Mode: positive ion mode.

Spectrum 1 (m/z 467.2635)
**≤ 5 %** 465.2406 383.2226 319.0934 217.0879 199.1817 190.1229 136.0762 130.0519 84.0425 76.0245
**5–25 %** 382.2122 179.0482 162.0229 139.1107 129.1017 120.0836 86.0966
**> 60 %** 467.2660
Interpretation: Ion formula probably C24H36N4NaO4+. This scan alone may not settle the call. tR 3.2 min.
Ranked candidates for C24H36N4O4 [M+Na]+: CC(C)NC(=O)N1CCC(CC(=O)O)C(CCN2CC3CC(C2)c2cccc(=O)n2C3)C1, p=0.09; CCCNC(=O)N(C)CC1Oc2ncc(C3=CCCC3)cc2C(=O)N(C(C)CO)CC1C, p=0.04; other, p=0.87
Annotated peaks: 84.0425: C2H7NNaO+; 86.0966: C5H12N+; 129.1017: C6H13N2O+; 130.0519: C8H6N2+•; 136.0762: C8H10NO+; 190.1229: C12H16NO+; 199.1817: C11H23N2O+; 467.2660: C24H36N4NaO4+ (precursor)

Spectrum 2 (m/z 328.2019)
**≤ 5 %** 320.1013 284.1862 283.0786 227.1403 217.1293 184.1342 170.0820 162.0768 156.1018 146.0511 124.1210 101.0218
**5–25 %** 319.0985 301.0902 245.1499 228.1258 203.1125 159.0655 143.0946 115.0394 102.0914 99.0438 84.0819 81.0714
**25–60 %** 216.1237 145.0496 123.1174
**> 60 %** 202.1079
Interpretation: By mass alone: 123.1174 C9H15+, 115.0394 C5H7O3+, 84.0819 C5H10N+. Formula: undetermined. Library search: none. tR 3.2 min.

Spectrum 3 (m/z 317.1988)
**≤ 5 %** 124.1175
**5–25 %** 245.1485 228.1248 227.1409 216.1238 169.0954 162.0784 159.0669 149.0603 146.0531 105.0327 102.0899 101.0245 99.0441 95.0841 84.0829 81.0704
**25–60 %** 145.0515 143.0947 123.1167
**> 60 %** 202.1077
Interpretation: By mass alone: 123.1167 C9H15+, 81.0704 C6H9+. Formula: undetermined. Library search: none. tR 3.3 min.

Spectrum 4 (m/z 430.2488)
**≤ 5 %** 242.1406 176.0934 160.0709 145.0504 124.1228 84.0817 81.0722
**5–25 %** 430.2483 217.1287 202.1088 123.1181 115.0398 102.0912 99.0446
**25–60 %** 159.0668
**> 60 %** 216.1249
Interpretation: By mass alone: 123.1181 C9H15+, 115.0398 C5H7O3+, 99.0446 C5H7O2+. Formula: undetermined. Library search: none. tR 3.4 min.

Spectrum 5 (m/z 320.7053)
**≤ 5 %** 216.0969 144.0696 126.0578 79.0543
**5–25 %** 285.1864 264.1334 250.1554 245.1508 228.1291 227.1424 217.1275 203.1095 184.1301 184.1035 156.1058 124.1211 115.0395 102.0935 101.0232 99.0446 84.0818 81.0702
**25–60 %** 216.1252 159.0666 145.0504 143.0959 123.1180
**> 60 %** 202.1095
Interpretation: By mass alone: 115.0395 C5H7O3+, 101.0232 C4H5O3+, 99.0446 C5H7O2+, 84.0818 C5H10N+, 81.0702 C6H9+. Commonly read as 84.0818 (lysine or pipecolate immonium), though other structures fit. Formula: undetermined. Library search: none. tR 3.4 min.

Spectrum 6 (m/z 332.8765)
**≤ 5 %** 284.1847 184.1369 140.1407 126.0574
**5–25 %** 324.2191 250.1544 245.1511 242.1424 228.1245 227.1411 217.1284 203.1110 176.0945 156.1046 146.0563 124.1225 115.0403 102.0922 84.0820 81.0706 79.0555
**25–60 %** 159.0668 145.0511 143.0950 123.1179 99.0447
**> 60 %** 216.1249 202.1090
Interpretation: By mass alone: 123.1179 C9H15+, 102.0922 C5H12NO+, 99.0447 C5H7O2+, 84.0820 C5H10N+, 81.0706 C6H9+. Formula: undetermined. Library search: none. tR 3.4 min.

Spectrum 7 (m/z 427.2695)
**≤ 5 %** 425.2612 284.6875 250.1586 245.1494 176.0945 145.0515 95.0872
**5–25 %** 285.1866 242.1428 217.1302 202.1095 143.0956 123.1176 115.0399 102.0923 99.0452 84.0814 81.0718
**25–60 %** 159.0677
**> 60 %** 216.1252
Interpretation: By mass alone: 123.1176 C9H15+, 115.0399 C5H7O3+, 102.0923 C5H12NO+, 99.0452 C5H7O2+, 84.0814 C5H10N+. Formula: undetermined. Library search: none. tR 3.4 min.

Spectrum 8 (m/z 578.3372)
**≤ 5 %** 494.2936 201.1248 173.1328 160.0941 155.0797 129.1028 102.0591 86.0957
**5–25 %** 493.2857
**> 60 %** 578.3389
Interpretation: By mass alone: 173.1328 C13H17+, 129.1028 C6H13N2O+, 86.0957 C5H12N+. Commonly read as 86.0957 (leucine or isoleucine immonium), though other structures fit. Formula: undetermined. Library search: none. tR 3.4 min.

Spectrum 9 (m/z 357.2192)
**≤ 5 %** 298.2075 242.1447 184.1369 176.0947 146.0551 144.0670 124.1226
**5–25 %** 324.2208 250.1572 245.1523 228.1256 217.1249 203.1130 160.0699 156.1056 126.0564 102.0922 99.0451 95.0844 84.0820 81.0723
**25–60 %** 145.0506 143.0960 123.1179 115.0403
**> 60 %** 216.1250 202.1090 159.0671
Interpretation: By mass alone: 123.1179 C9H15+, 102.0922 C5H12NO+, 99.0451 C5H7O2+, 84.0820 C5H10N+. Commonly read as 84.0820 (lysine or pipecolate immonium), though other structures fit. Formula: undetermined. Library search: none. tR 3.4 min.

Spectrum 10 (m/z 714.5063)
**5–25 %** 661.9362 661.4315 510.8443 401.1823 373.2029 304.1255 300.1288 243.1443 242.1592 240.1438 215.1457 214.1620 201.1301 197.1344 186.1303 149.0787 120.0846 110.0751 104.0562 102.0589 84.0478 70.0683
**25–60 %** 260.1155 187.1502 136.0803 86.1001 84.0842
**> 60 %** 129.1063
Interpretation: Ion formula probably C39H73NO8P+. This spectrum alone may not be enough to confirm it. Some main peaks are unassigned, so the spectrum may be mixed. tR 3.9 min.

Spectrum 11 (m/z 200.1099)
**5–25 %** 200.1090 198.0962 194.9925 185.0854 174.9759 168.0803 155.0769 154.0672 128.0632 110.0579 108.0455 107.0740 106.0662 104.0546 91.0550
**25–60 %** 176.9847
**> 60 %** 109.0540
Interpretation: Neutral losses: C2H6O to 154.0672. By mass alone: 108.0455 C6H6NO+, 106.0662 C7H8N+. Formula: undetermined. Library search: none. tR 5.1 min.

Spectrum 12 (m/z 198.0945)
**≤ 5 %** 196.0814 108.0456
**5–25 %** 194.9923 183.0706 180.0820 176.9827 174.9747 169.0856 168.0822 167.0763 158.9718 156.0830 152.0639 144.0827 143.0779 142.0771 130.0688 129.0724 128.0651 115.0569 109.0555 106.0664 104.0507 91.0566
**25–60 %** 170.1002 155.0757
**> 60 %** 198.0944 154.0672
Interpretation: Neutral losses: CO to 170.1002, C2H2O to 156.0830. By mass alone: 168.0822 C12H10N+, 108.0456 C6H6NO+, 106.0664 C7H8N+, 104.0507 C7H6N+. Formula: undetermined. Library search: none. tR 5.1 min.

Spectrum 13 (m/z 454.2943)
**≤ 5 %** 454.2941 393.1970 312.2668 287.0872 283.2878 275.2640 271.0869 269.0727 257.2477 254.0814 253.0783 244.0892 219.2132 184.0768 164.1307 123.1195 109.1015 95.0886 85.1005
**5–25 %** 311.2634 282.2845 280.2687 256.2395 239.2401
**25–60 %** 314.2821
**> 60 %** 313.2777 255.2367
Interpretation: Ion formula C21H45NO7P+; adduct and structure open. This scan alone may not settle the call. tR 6.3 min.

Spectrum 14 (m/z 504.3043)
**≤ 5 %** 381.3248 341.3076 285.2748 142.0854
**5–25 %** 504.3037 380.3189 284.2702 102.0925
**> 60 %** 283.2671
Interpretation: Ion formula C23H48NNaO7P+; adduct and structure open. This scan alone may not settle the call. tR 6.9 min.

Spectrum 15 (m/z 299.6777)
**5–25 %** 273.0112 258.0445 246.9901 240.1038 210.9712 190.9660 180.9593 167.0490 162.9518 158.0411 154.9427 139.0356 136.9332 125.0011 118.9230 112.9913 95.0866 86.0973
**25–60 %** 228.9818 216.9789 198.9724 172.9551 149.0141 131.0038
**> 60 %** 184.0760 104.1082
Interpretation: By mass alone: 95.0866 C7H11+, 86.0973 C5H12N+. Formula: undetermined. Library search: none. tR 7.0 min.

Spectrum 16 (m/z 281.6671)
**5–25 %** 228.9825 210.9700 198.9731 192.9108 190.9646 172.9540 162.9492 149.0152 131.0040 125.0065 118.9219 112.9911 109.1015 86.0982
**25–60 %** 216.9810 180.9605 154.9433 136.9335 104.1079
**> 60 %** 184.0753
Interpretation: Formula: undetermined. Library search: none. tR 7.1 min.

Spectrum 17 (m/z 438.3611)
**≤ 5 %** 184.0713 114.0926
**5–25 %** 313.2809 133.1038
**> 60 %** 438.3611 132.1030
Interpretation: By mass alone: 132.1030 C6H14NO2+, 114.0926 C6H12NO+. Formula candidates: C26H48NO4+ 0.14. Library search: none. tR 7.3 min.

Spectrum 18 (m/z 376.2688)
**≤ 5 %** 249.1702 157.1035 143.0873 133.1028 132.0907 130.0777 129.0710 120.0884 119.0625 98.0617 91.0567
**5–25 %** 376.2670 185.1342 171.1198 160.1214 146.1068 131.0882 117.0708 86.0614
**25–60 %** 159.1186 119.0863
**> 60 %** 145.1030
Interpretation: By mass alone: 119.0863 C9H11+, 117.0708 C9H9+. Formula: undetermined. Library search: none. tR 7.5 min.

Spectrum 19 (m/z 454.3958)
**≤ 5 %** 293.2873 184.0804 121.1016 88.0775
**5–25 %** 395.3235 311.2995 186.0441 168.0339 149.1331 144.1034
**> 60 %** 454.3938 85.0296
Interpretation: Neutral losses: C3H9N to 395.3235. By mass alone: 149.1331 C11H17+, 121.1016 C9H13+, 85.0296 C4H5O2+. Formula: undetermined. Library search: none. tR 7.6 min.

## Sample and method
Organism: Mus musculus
MS platform: impact
Preparation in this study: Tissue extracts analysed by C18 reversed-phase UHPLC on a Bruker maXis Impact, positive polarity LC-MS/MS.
Sample: treatment: Candida colonization; material: uterus; method: C18 RP-UHPLC positive maXis Impact
